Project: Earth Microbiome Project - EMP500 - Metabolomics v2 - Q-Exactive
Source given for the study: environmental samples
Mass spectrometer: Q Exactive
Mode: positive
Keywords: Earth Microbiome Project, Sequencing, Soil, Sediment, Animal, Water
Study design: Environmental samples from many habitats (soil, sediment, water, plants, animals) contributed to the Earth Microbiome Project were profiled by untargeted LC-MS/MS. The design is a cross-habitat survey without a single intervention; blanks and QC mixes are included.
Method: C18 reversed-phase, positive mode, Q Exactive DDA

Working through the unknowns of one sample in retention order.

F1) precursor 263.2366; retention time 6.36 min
81.070:100[C6H9+] 95.085:100[C7H11+] 93.070:89[C7H9+] 105.070:69[C8H9+] 133.101:65[C10H13+] 119.085:63[C9H11+] 67.054:61[C5H7+] 147.116:57[C11H15+] 79.054:55[C6H7+] 263.236:55[C18H31O+ precursor] 107.085:55[C8H11+] 121.101:53[C9H13+] 91.054:52[C7H7+] 135.117:48[C10H15+] 109.101:43[C8H13+] 161.132:39[C12H17+] 189.163:34[C14H21+] 245.227:31[C18H29+] 231.174:30 149.133:25[C11H17+] 69.070:24[C5H9+] 163.148:23[C12H19+] 123.117:22[C9H15+] 71.049:21[C4H7O+] 203.179:20[C15H23+] 85.065:19[C5H9O+] 55.055:19[C4H7+] 175.148:18[C13H19+]
Assignment: Ion formula C18H31O+; adduct and structure open. Likely class: Fatty Acyls.

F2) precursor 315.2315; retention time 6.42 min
315.231:100[C21H31O2+ precursor] 131.085:34[C10H11+] 159.117:31[C12H15+] 117.070:28[C9H9+] 145.101:24[C11H13+] 173.132:23[C13H17+] 93.070:20[C7H9+] 91.054:19[C7H7+] 133.101:19[C10H13+] 81.070:18[C6H9+] 119.085:18[C9H11+] 105.070:18[C8H9+] 67.055:15[C5H7+] 95.085:13[C7H11+] 147.117:12[C11H15+] 121.101:12[C9H13+] 107.085:12[C8H11+] 79.054:12[C6H7+] 135.117:11[C10H15+] 187.148:10[C14H19+] 201.163:9[C15H21+] 171.117:8[C13H15+] 69.070:8[C5H9+] 129.069:7[C10H9+] 109.101:7[C8H13+] 157.101:7[C12H13+] 185.132:6[C14H17+] 161.132:6[C12H17+]
Assignment: A weak lead: FA 20:5;O methyl ester, C21H32O3, [M+H-H2O]+.

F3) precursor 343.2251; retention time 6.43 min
343.225:100[C22H31O3+ precursor] 325.214:41 81.070:11[C6H9+] 131.085:11[C10H11+] 93.070:10[C7H9+] 95.085:9[C7H11+] 67.055:8[C5H7+] 117.069:7[C9H9+] 91.054:7[C7H7+] 79.054:7[C6H7+] 105.070:7[C8H9+] 69.070:6[C5H9+] 145.101:6[C11H13+] 133.101:6[C10H13+] 129.070:6[C10H9+] 159.116:5[C12H15+] 147.117:5[C11H15+] 171.116:5[C13H15+] 119.085:5[C9H11+] 121.101:4[C9H13+] 55.055:4[C4H7+] 161.132:4[C12H17+] 83.086:4[C6H11+] 227.142:4[C16H19O+] 135.080:4[C9H11O+] 121.064:4[C8H9O+] 201.127:4[C14H17O+] 107.085:3[C8H11+]
Assignment: Best ion formula, uncertain: C22H31O3+. This scan alone may not settle the call.

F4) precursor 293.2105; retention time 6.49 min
229.195:100[C17H25+] 101.060:46[C5H9O2+] 191.143:43[C13H19O+] 145.101:39[C11H13+] 81.070:37[C6H9+] 111.044:37[C6H7O2+] 129.054:36[C6H9O3+] 159.117:36[C12H15+] 257.190:35[C18H25O+] 275.200:35[C18H27O2+] 149.132:34[C11H17+] 131.085:31[C10H11+] 93.070:27[C7H9+] 117.070:26[C9H9+] 79.054:25[C6H7+] 67.054:25[C5H7+] 147.065:25 105.070:21[C8H9+] 187.111:21 95.085:21[C7H11+] 175.148:19[C13H19+] 173.132:19[C13H17+] 293.209:17[C18H29O3+ precursor] 91.054:16[C7H7+] 55.055:15[C4H7+] 83.049:14[C5H7O+] 201.163:14[C15H21+] 107.085:13[C8H11+]
Assignment: A weak lead: FA 18:4;O, C18H28O3, [M+H]+.

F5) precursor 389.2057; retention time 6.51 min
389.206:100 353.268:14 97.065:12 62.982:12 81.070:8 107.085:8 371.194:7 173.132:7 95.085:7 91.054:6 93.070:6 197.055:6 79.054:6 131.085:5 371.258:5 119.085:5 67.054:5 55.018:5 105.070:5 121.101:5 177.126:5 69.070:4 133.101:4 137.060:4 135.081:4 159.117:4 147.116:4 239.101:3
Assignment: Mass differences fit H2O to 371.194. Fragments with one fitting formula: 173.132 C13H17+, 159.117 C12H15+, 147.116 C11H15+, 135.081 C9H11O+, 133.101 C10H13+, 131.085 C10H11+, 121.101 C9H13+, 119.085 C9H11+, 107.085 C8H11+, 105.070 C8H9+, 97.065 C6H9O+, 95.085 C7H11+, 93.070 C7H9+, 91.054 C7H7+, 81.070 C6H9+, 79.054 C6H7+, 69.070 C5H9+, 67.054 C5H7+, 55.018 C3H3O+. Often a marker: 91.054 (benzyl or tropylium); isomers are possible. Formula: undetermined. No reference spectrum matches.

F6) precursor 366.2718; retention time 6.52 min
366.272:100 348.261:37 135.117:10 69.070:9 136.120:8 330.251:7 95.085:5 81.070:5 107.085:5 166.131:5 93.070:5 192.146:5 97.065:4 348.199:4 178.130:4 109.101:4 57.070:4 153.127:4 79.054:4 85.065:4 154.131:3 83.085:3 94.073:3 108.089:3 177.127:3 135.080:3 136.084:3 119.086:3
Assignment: Ion formula C22H37O4+; adduct and structure open. What was isolated is the M+1 isotope of that ion.

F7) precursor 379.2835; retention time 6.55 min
347.258:100[C22H35O3+] 177.127:26[C12H17O+] 69.070:22[C5H9+] 135.080:20[C9H11O+] 107.086:20[C8H11+] 93.070:19[C7H9+] 379.289:18 95.085:15[C7H11+] 81.070:15[C6H9+] 119.085:12[C9H11+] 121.101:11[C9H13+] 319.223:11 209.153:11[C13H21O2+] 147.117:10[C11H15+] 165.127:10[C11H17O+] 67.055:9[C5H7+] 105.070:9[C8H9+] 135.116:9[C10H15+] 165.091:7[C10H13O2+] 291.195:7[C18H27O3+] 133.101:7[C10H13+] 191.142:6[C13H19O+] 91.054:6[C7H7+] 181.158:6[C12H21O+] 329.248:6[C22H33O2+] 179.143:6[C12H19O+] 197.153:5[C12H21O2+] 346.248:5
Assignment: Ion C23H39O4+, likely [M+H]+ of C23H38O4; structure open.

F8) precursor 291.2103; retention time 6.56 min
291.210:100[C22H27+ precursor] 209.132:14[C16H17+] 249.163:14[C19H21+] 221.132:12[C17H17+] 181.101:11[C14H13+] 167.085:11[C13H11+] 235.148:9[C18H19+] 195.117:8[C15H15+] 207.117:8[C16H15+] 223.148:7[C17H19+] 263.179:7[C20H23+] 171.116:6[C13H15+] 169.101:6[C13H13+] 81.070:5[C6H9+] 183.117:5[C14H15+] 119.085:5[C9H11+] 133.101:5[C10H13+] 141.070:5[C11H9+] 129.070:4[C10H9+] 155.085:4[C12H11+] 91.054:4[C7H7+] 197.132:4[C15H17+] 95.085:4[C7H11+] 121.101:4[C9H13+] 193.100:3[C15H13+] 157.101:3[C12H13+] 143.085:3[C11H11+] 107.085:3[C8H11+]
Assignment: Best ion formula, uncertain: C22H27+.

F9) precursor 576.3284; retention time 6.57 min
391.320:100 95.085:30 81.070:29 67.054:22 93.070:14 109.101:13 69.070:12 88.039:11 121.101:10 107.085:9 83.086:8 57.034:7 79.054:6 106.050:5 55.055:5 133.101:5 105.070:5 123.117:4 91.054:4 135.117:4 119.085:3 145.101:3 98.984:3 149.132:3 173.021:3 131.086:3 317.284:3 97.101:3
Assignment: Fragments with one fitting formula: 121.101 C9H13+, 109.101 C8H13+, 107.085 C8H11+, 106.050 C3H8NO3+, 95.085 C7H11+, 93.070 C7H9+, 88.039 C3H6NO2+, 83.086 C6H11+, 81.070 C6H9+, 79.054 C6H7+, 69.070 C5H9+, 67.054 C5H7+, 57.034 C3H5O+. Tentative formulas, best first: C28H51NO9P+ (score 0.47, explains 100%); C30H46N3O8+ (score 0.09, explains 100%). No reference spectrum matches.

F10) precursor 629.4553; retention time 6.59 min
81.070:100[C6H9+] 105.070:93[C8H9+] 95.085:92[C7H11+] 93.070:86[C7H9+] 131.085:83[C10H11+] 119.085:78[C9H11+] 67.055:72[C5H7+] 133.101:66[C10H13+] 91.054:66[C7H7+] 145.101:61[C11H13+] 121.101:60[C9H13+] 117.070:54[C9H9+] 107.085:51[C8H11+] 109.101:51[C8H13+] 79.054:49[C6H7+] 629.454:42[C42H61O4+ precursor] 159.117:41[C12H15+] 129.070:41[C10H9+] 143.085:39[C11H11+] 169.101:38[C13H13+] 183.116:36[C14H15+] 147.117:36[C11H15+] 161.132:36[C12H17+] 155.085:34[C12H11+] 157.101:33[C12H13+] 171.116:33[C13H15+] 135.116:32[C10H15+] 173.132:31[C13H17+]
Assignment: Best ion formula, uncertain: C42H61O4+. Another ion of the same compound would help confirm this.

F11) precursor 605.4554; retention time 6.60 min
605.452:100[C40H61O4+ precursor] 81.070:93[C6H9+] 95.085:84[C7H11+] 93.070:80[C7H9+] 67.055:65[C5H7+] 131.085:50[C10H11+] 119.086:46[C9H11+] 145.101:46[C11H13+] 121.101:44[C9H13+] 105.070:39[C8H9+] 133.101:39[C10H13+] 169.101:37[C13H13+] 79.054:37[C6H7+] 107.085:36[C8H11+] 117.070:34[C9H9+] 143.086:33[C11H11+] 69.070:32[C5H9+] 109.101:30[C8H13+] 157.101:27[C12H13+] 181.101:27[C14H13+] 183.116:26[C14H15+] 91.054:25[C7H7+] 155.085:24[C12H11+] 129.070:24[C10H9+] 149.096:24[C10H13O+] 135.117:23[C10H15+] 171.117:22[C13H15+] 195.117:22[C15H15+]
Assignment: Best ion formula, uncertain: C40H61O4+.

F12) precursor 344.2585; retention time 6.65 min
344.260:100[C22H34NO2+ precursor] 326.217:13 303.232:5[C20H31O2+] 131.086:5[C10H11+] 91.054:4[C7H7+] 264.196:3[C16H26NO2+] 93.070:3[C7H9+] 81.070:3[C6H9+] 105.070:3[C8H9+] 67.055:2[C5H7+] 133.101:2[C10H13+] 117.070:2[C9H9+] 119.086:2[C9H11+] 145.101:2[C11H13+] 79.054:2[C6H7+] 285.222:2[C20H29O+] 132.089:2 126.128:2[C8H16N+] 95.085:2[C7H11+] 173.133:2[C13H17+] 146.105:2 175.149:2 183.117:1[C14H15+] 69.070:1[C5H9+] 121.102:1[C9H13+] 143.085:1[C11H11+] 171.118:1 129.070:1[C10H9+]
Assignment: Ion formula C22H34NO2+; adduct and structure open.

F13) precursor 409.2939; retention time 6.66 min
137.060:100[C8H9O2+] 376.297:47 179.107:23[C11H15O2+] 177.127:21[C12H17O+] 409.296:18[C24H41O5+ precursor] 347.257:17[C22H35O3+] 205.159:14[C14H21O+] 303.195:14 375.289:12 193.123:11[C12H17O2+] 319.226:9[C20H31O3+] 81.070:9[C6H9+] 135.080:8[C9H11O+] 371.218:7 95.086:6[C7H11+] 151.076:6[C9H11O2+] 69.070:5[C5H9+] 107.085:5[C8H11+] 153.127:5[C10H17O+] 180.114:5 93.070:5[C7H9+] 373.231:5 109.064:5[C7H9O+] 147.117:4[C11H15+] 123.080:4[C8H11O+] 179.142:4[C12H19O+] 135.117:4 121.101:4
Assignment: Ion C24H41O5+, likely [M+H]+ of C24H40O5; structure open.

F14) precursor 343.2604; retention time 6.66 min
325.214:100 343.264:43[C23H35O2+ precursor] 131.085:29[C10H11+] 81.070:28[C6H9+] 145.101:23[C11H13+] 117.070:20[C9H9+] 143.085:19[C11H11+] 109.065:18[C7H9O+] 91.054:16[C7H7+] 129.069:16[C10H9+] 93.070:15[C7H9+] 69.070:15[C5H9+] 105.070:14[C8H9+] 119.086:12[C9H11+] 67.055:12[C5H7+] 79.054:11[C6H7+] 133.101:11[C10H13+] 95.086:10[C7H11+] 171.116:10[C13H15+] 157.101:10[C12H13+] 311.237:8[C22H31O+] 107.085:8[C8H11+] 185.132:8[C14H17+] 227.143:8[C16H19O+] 169.101:7[C13H13+] 201.164:7[C15H21+] 159.116:7[C12H15+] 55.055:7[C4H7+]
Assignment: Best ion formula, uncertain: C23H35O2+.

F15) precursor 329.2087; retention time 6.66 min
131.085:100[C10H11+] 159.117:89[C12H15+] 117.070:82[C9H9+] 145.101:75[C11H13+] 173.132:67[C13H17+] 133.101:59[C10H13+] 81.070:55[C6H9+] 93.070:53[C7H9+] 119.085:53[C9H11+] 105.070:50[C8H9+] 95.085:49[C7H11+] 91.054:45[C7H7+] 67.055:40[C5H7+] 121.101:40[C9H13+] 107.085:36[C8H11+] 79.054:34[C6H7+] 187.148:34[C14H19+] 201.164:31[C15H21+] 147.117:29[C11H15+] 135.117:28[C10H15+] 109.101:27[C8H13+] 161.132:23[C12H17+] 171.117:22[C13H15+] 311.237:21 143.085:20[C11H11+] 329.210:20[C19H30NaO3+ precursor] 129.070:19[C10H9+] 157.101:18[C12H13+]
Assignment: Ion C19H30NaO3+, likely [M+Na]+ of C19H30O3; structure open.
Possible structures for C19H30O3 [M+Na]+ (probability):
- CC12CC(O)C3C(CCC4CC(O)CCC43C)C1CCC2=O (34%)
- CC12CCC3C(CC(O)C4CC(O)CCC43C)C1CCC2=O (6%)
- other (60%)

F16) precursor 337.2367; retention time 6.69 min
137.060:100[C8H9O2+] 305.210:52[C19H29O3+] 81.070:19[C6H9+] 259.205:16[C18H27O+] 323.221:15[C19H31O4+] 95.085:14[C7H11+] 109.101:13[C8H13+] 111.044:11[C6H7O2+] 277.215:10[C18H29O2+] 177.127:9[C12H17O+] 161.133:9[C12H17+] 93.070:8[C7H9+] 107.085:8[C8H11+] 175.111:8 133.101:8[C10H13+] 147.116:8[C11H15+] 145.101:8[C11H13+] 179.106:7[C11H15O2+] 67.054:7[C5H7+] 123.081:7[C8H11O+] 163.112:7[C11H15O+] 125.059:6[C7H9O2+] 121.100:6[C9H13+] 135.116:6[C10H15+] 161.096:6[C11H13O+] 255.846:6 111.080:5[C7H11O+] 163.902:5
Assignment: Ion C20H33O4+, likely [M+H]+ of C20H32O4; structure open.

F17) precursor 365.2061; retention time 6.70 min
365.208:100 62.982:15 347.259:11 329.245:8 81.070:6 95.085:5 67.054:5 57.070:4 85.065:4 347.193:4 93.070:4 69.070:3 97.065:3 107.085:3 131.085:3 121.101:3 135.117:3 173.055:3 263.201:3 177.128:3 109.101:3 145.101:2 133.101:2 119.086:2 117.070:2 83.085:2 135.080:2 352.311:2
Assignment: Fragments with one fitting formula: 145.101 C11H13+, 135.117 C10H15+, 135.080 C9H11O+, 133.101 C10H13+, 131.085 C10H11+, 121.101 C9H13+, 119.086 C9H11+, 117.070 C9H9+, 109.101 C8H13+, 107.085 C8H11+, 97.065 C6H9O+, 95.085 C7H11+, 93.070 C7H9+, 85.065 C5H9O+, 83.085 C6H11+, 81.070 C6H9+, 69.070 C5H9+, 67.054 C5H7+, 57.070 C4H9+. Formula: undetermined. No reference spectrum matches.

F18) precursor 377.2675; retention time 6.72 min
359.295:100 377.268:76[C23H37O4+ precursor] 135.080:21[C9H11O+] 133.101:21[C10H13+] 119.085:20[C9H11+] 107.085:17[C8H11+] 81.070:17[C6H9+] 95.085:17[C7H11+] 331.299:16 121.101:15[C9H13+] 345.242:14[C22H33O3+] 147.117:13[C11H15+] 359.257:13[C23H35O3+] 191.143:12[C13H19O+] 93.070:11[C7H9+] 69.070:11[C5H9+] 105.070:10[C8H9+] 149.096:10[C10H13O+] 123.080:10[C8H11O+] 71.049:10[C4H7O+] 327.231:9[C22H31O2+] 275.201:9 175.148:9[C13H19+] 137.096:8[C9H13O+] 177.127:8[C12H17O+] 145.101:8[C11H13+] 67.054:8[C5H7+] 55.055:8[C4H7+]
Assignment: Best ion formula, uncertain: C23H37O4+.

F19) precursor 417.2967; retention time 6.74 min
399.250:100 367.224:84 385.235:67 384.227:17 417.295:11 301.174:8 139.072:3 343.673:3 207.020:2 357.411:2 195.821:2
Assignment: Best ion formula, uncertain: C24H42NaO4+. Another ion of the same compound would help confirm this. Much of the strong signal is not assigned to this ion.
